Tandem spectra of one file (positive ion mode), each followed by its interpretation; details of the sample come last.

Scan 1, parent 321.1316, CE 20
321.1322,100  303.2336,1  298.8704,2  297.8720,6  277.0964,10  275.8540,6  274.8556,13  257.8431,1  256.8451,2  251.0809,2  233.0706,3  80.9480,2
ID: Ion formula C12H26KO7+; adduct and structure open. This ion alone may not settle the call.

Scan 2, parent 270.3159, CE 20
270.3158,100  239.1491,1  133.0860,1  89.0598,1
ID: Best ion formula, uncertain: C18H40N+.

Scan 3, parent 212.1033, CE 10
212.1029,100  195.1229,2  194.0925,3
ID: Best ion formula, uncertain: C9H14N3O3+.
Peaks: 194.0925: C9H12N3O2+ | 212.1029: C9H14N3O3+ precursor

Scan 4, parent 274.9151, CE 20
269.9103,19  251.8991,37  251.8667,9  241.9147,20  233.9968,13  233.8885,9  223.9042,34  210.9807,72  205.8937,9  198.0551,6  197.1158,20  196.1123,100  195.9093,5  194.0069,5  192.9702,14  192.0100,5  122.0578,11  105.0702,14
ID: Likely inorganic or metal-containing ion. A better scan would help confirm this.

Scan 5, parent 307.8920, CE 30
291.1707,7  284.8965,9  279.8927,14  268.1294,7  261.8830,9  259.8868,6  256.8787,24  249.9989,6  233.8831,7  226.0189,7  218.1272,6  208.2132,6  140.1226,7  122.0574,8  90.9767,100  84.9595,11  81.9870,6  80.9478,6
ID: Likely inorganic or metal-containing ion.

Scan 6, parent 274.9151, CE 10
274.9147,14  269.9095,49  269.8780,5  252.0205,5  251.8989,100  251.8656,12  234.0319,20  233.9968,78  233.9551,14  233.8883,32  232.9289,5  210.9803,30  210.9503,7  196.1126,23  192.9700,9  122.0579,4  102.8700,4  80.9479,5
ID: Likely inorganic or metal-containing ion.

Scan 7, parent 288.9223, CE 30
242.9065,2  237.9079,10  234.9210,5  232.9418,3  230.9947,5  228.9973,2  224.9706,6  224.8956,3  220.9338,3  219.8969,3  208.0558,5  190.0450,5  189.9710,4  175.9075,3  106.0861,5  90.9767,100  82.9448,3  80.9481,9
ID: Likely inorganic or metal-containing ion.

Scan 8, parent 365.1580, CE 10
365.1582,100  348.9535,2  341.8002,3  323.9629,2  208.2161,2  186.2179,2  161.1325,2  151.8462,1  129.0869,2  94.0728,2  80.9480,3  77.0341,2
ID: Ion formula C14H30KO8+; adduct and structure open. This ion alone may not settle the call.

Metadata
Study organism: Homo sapiens
Title: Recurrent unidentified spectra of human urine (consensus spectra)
